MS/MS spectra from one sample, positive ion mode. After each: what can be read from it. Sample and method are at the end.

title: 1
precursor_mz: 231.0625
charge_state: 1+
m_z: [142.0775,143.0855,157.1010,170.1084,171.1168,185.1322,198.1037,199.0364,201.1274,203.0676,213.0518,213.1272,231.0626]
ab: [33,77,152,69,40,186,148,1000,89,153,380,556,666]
annotation: [null,null,null,null,null,null,null,"C10H8NaO3+ loss of CH4O",null,"C10H12NaO3+ loss of CO","C11H10NaO3+ loss of H2O",null,"precursor"]
Result: C11H12NaO4+; most likely C11H12O4 as [M+Na]+. No structure assigned. Elutes at 197 s.

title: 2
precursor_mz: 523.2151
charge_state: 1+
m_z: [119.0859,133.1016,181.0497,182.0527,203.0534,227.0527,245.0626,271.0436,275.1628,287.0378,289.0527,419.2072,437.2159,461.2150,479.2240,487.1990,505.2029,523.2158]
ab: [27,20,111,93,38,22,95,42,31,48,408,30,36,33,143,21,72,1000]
annotation: ["C9H11+","C10H13+","C9H9O4+",null,"C6H12NaO6+","C8H12NaO6+","C8H14NaO7+","C9H12NaO8+","C15H24NaO3+","C9H12NaO9+","C9H14NaO9+","C23H31O7+","C21H34NaO8+ loss of C3H2O3","C23H34NaO8+ loss of CH2O3",null,null,null,"precursor"]
Result: C24H36NaO11+; most likely C24H36O11 as [M+Na]+. No structure assigned. Elutes at 212 s.

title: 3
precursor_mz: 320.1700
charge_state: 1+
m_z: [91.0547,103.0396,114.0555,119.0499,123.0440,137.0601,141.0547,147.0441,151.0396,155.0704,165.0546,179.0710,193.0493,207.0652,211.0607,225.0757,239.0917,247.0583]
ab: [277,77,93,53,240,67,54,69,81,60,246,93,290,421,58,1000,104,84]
annotation: ["C7H7+","C4H7O3+",null,"C8H7O+","C7H7O2+","C8H9O2+","C7H9O3+","C9H7O2+","C8H7O3+","C8H11O3+","C9H9O3+",null,null,"C11H11O4+",null,"C11H13O5+ loss of C3H13NO2","C12H15O5+ loss of C2H11NO2",null]
Result: Ion formula probably C14H26NO7+. Elutes at 163 s.

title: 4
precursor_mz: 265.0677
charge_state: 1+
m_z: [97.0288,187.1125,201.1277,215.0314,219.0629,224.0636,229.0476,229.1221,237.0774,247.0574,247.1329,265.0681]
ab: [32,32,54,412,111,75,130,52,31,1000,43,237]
annotation: [null,null,null,null,"C10H12NaO4+ loss of CH2O2",null,null,null,null,"C11H12NaO5+ loss of H2O",null,"precursor"]
Result: Ion formula probably C11H14NaO6+. Elutes at 164 s.
Structure candidates for C11H14O6 [M+Na]+, most likely first: COC(=O)C1=COC(O)C2C(CO)=CCC12O (in silico) 0.11; COC(=O)C1=COC(O)=C2C(C)(O)CCC12O 0.06; COC(=O)C1=COC(O)C2C(C)=CC(O)C12O 0.06; COC(=O)C1=COC(O)C2C1C=CC2(O)CO 0.05; something else 0.72

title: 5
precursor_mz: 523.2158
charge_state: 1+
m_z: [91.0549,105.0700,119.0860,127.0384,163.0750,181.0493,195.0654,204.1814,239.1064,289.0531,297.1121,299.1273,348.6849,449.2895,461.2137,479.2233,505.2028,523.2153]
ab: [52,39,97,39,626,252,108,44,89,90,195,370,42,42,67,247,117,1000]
annotation: ["C7H7+","C8H9+","C9H11+","C6H7O3+","C10H11O2+","C9H9O4+","C10H11O4+",null,"C16H15O2+","C9H14NaO9+",null,null,null,null,"C23H34NaO8+ loss of CH2O3",null,null,"precursor"]
Result: C24H36NaO11+; most likely C24H36O11 as [M+Na]+. No structure assigned. Elutes at 206 s.

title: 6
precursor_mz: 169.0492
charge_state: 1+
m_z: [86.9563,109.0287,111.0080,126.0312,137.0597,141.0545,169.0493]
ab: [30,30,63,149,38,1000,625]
annotation: [null,null,"C5H3O3+ loss of C3H6O","C6H6O3+•",null,"C7H9O3+ loss of CO","precursor"]
Result: Tentatively 2,6-Dimethoxyquinone, COC1=CC(=O)C=C(OC)C1=O (C8H8O4, [M+H]+). Likely class: Organooxygen compounds. Elutes at 164 s.
Structure candidates for C8H8O4 [M+H]+, most likely first: 2,6-Dimethoxyquinone, COC1=CC(=O)C=C(OC)C1=O 0.67; 2,5-Dimethoxy-1,4-benzoquinone, COC1=CC(=O)C(OC)=CC1=O 0.08; 4,5-dimethoxycyclohexa-3,5-diene-1,2-dione, COC1=CC(=O)C(=O)C=C1OC 0.07; 3,5-dimethoxycyclohexa-3,5-diene-1,2-dione, COC1=CC(=O)C(=O)C(OC)=C1 0.03; something else 0.15

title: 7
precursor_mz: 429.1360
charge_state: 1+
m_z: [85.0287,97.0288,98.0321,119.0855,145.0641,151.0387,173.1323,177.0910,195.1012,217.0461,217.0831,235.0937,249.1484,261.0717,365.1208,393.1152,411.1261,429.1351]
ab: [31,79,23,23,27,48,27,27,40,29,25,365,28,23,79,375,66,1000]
annotation: ["C4H5O2+","C5H5O2+",null,"C9H11+","C10H9O+","C8H7O3+","C13H17+","C11H13O2+","C11H15O3+",null,"C11H14NaO3+","C11H16NaO4+","C15H21O3+",null,"C16H22NaO8+ loss of CH2O2 + H2O",null,"C17H24NaO10+ loss of H2O","precursor"]
Result: C17H26NaO11+; most likely C17H26O11 as [M+Na]+. No structure assigned. This scan alone may not settle the call. Elutes at 186 s.

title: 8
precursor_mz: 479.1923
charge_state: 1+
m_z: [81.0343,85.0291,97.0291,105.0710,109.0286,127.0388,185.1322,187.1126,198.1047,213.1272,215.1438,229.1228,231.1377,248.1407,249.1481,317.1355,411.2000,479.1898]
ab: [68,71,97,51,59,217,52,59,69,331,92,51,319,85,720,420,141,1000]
annotation: ["C5H5O+","C4H5O2+","C5H5O2+",null,"C6H5O2+","C6H7O3+","C14H17+","C13H15O+",null,"C15H17O+","C15H19O+","C15H17O2+","C15H19O2+","C15H20O3+•","C15H21O3+",null,null,"precursor"]
Result: Ion formula probably C24H31O10+. Elutes at 188 s.

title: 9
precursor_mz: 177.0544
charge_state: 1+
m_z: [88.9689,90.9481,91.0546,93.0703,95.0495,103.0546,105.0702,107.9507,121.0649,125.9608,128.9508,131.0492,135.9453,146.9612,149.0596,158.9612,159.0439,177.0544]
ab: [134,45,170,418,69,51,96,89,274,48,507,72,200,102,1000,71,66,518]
annotation: [null,null,"C7H7+ loss of C3H2O3","C7H9+ loss of C3O3","C6H7O+ loss of C4H2O2","C8H7+ loss of C2H2O3","C8H9+ loss of C2O3",null,"C8H9O+ loss of C2O2",null,null,"C9H7O+ loss of CH2O2",null,null,"C9H9O2+ loss of CO",null,"C10H7O2+ loss of H2O","precursor"]
Result: Ion formula probably C10H9O3+. Elutes at 166 s.

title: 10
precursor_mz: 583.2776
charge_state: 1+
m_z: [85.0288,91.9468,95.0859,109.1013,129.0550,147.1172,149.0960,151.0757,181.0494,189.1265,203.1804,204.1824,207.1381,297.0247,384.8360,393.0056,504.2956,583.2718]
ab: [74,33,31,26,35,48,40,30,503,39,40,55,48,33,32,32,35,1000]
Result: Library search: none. No confident formula. Fragments with one fitting formula: 151.0757 C9H11O2+, 149.0960 C10H13O+, 147.1172 C11H15+, 129.0550 C6H9O3+, 109.1013 C8H13+, 95.0859 C7H11+, 85.0288 C4H5O2+. Elutes at 214 s.

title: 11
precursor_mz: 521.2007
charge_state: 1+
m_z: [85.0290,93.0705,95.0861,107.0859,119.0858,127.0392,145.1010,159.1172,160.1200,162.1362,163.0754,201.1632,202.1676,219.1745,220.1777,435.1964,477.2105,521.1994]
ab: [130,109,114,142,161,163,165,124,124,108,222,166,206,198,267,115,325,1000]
annotation: ["C4H5O2+","C7H9+","C7H11+","C8H11+","C9H11+","C6H7O3+","C11H13+","C12H15+",null,null,"C10H11O2+","C15H21+",null,"C15H23O+",null,null,"C23H34NaO9+ loss of CO2","precursor"]
Result: Ion formula probably C24H34NaO11+. This scan alone may not settle the call. Elutes at 211 s.

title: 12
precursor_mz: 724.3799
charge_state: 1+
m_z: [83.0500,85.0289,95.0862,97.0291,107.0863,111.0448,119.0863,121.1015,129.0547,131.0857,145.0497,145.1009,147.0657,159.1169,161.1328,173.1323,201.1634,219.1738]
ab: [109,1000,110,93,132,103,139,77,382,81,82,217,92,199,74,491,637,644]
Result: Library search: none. No confident formula. Fragments with one fitting formula: 173.1323 C13H17+, 161.1328 C12H17+, 159.1169 C12H15+, 147.0657 C6H11O4+, 145.1009 C11H13+, 145.0497 C6H9O4+, 131.0857 C10H11+, 129.0547 C6H9O3+, 121.1015 C9H13+, 85.0289 C4H5O2+. Elutes at 206 s.

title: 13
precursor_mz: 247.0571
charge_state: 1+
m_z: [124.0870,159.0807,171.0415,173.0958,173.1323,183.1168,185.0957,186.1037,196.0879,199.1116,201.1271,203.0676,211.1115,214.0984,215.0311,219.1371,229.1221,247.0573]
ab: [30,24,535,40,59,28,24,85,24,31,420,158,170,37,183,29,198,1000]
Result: C11H12NaO5+; most likely C11H12O5 as [M+Na]+. No structure assigned. Elutes at 192 s.

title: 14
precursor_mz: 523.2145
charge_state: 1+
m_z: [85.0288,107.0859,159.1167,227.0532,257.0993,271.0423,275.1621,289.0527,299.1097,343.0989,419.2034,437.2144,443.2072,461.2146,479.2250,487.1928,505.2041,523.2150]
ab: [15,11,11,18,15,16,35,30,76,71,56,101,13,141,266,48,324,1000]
annotation: ["C4H5O2+",null,null,"C8H12NaO6+","C10H18NaO6+","C9H12NaO8+","C15H24NaO3+","C9H14NaO9+","C12H20NaO7+",null,"C21H32NaO7+","C21H34NaO8+ loss of C3H2O3",null,"C23H34NaO8+ loss of CH2O3","C23H36NaO9+ loss of CO2",null,"C24H34NaO10+ loss of H2O","precursor"]
Result: Ion formula probably C24H36NaO11+. Elutes at 218 s.

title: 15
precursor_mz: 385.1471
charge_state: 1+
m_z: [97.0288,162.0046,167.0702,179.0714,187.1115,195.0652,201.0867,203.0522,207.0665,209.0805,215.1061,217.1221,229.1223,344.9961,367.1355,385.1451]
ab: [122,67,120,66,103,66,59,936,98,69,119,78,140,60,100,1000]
annotation: ["C5H5O2+",null,"C9H11O3+","C10H11O3+","C13H15O+","C10H11O4+",null,"C6H12NaO6+",null,"C11H13O4+","C14H15O2+","C14H17O2+","C15H17O2+",null,null,"precursor"]
Result: C16H26NaO9+; most likely C16H26O9 as [M+Na]+. No structure assigned. This scan alone may not settle the call. Elutes at 168 s.
Structure candidates for C16H26O9 [M+Na]+, most likely first: CC1=C(COC2OC(CO)C(O)C(O)C2O)C(C(CO)C(=O)O)CC1 0.21; something else 0.79

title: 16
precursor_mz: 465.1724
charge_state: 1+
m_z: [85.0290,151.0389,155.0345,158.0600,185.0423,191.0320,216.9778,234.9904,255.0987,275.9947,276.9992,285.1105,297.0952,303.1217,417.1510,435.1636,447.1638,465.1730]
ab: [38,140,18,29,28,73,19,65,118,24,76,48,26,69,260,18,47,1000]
annotation: ["C4H5O2+","C8H7O3+","C7H7O4+",null,"C6H10NaO5+","C8H8NaO4+",null,null,"C14H16NaO3+",null,null,"C15H18NaO4+","C12H18NaO7+",null,null,"C20H28NaO9+ loss of CH2O","C21H28NaO9+ loss of H2O","precursor"]
Result: C21H30NaO10+; most likely C21H30O10 as [M+Na]+. No structure assigned. Elutes at 160 s.

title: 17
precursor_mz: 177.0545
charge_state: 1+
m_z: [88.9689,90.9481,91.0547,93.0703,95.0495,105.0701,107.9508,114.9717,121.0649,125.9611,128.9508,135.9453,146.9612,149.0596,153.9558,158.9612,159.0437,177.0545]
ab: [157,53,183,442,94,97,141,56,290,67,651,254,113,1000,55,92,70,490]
annotation: [null,null,"C7H7+ loss of C3H2O3","C7H9+ loss of C3O3","C6H7O+ loss of C4H2O2","C8H9+ loss of C2O3",null,null,"C8H9O+ loss of C2O2",null,null,null,null,"C9H9O2+ loss of CO",null,null,"C10H7O2+ loss of H2O","precursor"]
Result: Ion formula probably C10H9O3+. Elutes at 160 s.

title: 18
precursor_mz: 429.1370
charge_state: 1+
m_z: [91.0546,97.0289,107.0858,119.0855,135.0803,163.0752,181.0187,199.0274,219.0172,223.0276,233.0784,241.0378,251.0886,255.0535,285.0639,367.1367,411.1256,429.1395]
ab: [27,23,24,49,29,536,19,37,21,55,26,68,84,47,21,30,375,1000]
annotation: ["C7H7+","C5H5O2+","C8H11+","C9H11+","C9H11O+","C10H11O2+",null,null,null,null,"C11H14NaO4+",null,"C11H16NaO5+",null,null,"C16H24NaO8+ loss of CH2O3","C17H24NaO10+ loss of H2O","precursor"]
Result: C17H26NaO11+; most likely C17H26O11 as [M+Na]+. No structure assigned. This scan alone may not settle the call. Elutes at 194 s.

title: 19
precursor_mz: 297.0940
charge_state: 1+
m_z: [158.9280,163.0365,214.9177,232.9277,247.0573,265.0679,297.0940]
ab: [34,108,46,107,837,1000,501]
annotation: [null,"C7H8NaO3+",null,null,null,"C11H14NaO6+ loss of CH4O","precursor"]
Result: Ion formula probably C12H18NaO7+. Elutes at 167 s.

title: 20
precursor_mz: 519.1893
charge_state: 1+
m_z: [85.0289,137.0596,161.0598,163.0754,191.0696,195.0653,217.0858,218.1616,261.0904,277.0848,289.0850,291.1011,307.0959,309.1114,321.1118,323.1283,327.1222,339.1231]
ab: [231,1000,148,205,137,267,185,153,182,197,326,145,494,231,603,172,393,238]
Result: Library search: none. No confident formula. Fragments with one fitting formula: 85.0289 C4H5O2+. Elutes at 224 s.

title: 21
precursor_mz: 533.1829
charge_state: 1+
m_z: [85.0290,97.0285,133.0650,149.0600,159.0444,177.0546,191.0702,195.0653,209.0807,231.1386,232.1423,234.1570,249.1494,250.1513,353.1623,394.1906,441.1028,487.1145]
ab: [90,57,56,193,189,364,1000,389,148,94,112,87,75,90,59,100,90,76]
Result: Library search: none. No confident formula. Fragments with one fitting formula: 97.0285 C5H5O2+, 85.0290 C4H5O2+. Elutes at 168 s.

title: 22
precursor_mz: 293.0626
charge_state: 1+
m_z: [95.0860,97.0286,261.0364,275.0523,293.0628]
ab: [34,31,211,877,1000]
annotation: [null,null,"C11H10NaO6+ loss of CH4O","C12H12NaO6+ loss of H2O","precursor"]
Result: C12H14NaO7+; most likely C12H14O7 as [M+Na]+. No structure assigned. Elutes at 185 s.

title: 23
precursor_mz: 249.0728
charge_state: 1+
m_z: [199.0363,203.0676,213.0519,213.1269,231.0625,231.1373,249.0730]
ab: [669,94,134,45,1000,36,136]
annotation: [null,"C10H12NaO3+ loss of CH2O2",null,null,"C11H12NaO4+ loss of H2O",null,"precursor"]
Result: Tentatively Genipin, COC(=O)C1=COC(O)C2C(CO)=CCC12 (C11H14O5, [M+Na]+). Likely class: Prenol lipids. Elutes at 202 s.
Structure candidates for C11H14O5 [M+Na]+, most likely first: Genipin, COC(=O)C1=COC(O)C2C(CO)=CCC12 0.58; COC(=O)C1=C2CCC(C)=C2C(O)OC1O 0.07; something else 0.35

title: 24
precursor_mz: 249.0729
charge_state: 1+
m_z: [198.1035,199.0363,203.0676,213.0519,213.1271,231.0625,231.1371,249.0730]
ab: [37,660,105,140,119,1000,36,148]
annotation: [null,null,"C10H12NaO3+ loss of CH2O2",null,null,"C11H12NaO4+ loss of H2O",null,"precursor"]
Result: Tentatively Genipin, COC(=O)C1=COC(O)C2C(CO)=CCC12 (C11H14O5, [M+Na]+). Likely class: Prenol lipids. Elutes at 197 s.
Structure candidates for C11H14O5 [M+Na]+, most likely first: Genipin, COC(=O)C1=COC(O)C2C(CO)=CCC12 0.58; COC(=O)C1=C2CCC(C)=C2C(O)OC1O 0.07; something else 0.35

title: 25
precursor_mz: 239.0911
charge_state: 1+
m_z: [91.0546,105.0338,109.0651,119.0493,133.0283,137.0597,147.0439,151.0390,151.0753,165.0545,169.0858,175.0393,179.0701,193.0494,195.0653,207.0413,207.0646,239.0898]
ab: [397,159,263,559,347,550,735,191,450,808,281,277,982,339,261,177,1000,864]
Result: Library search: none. No confident formula. Losses from the precursor: CH4O to 207.0646, C2H6O to 193.0494, C2H4O2 to 179.0701. Fragments with one fitting formula: 109.0651 C7H9O+, 91.0546 C7H7+. Elutes at 163 s.

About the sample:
Organism or sample type: Stachytarpheta cayennensis
MS platform: Q Exactive
Preparation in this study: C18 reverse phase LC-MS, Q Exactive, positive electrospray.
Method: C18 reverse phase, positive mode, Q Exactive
Latitude and longitude as deposited: 21.62 N, 158.01 W
Extract: methanol-water (4:1)
Material: plant
Title: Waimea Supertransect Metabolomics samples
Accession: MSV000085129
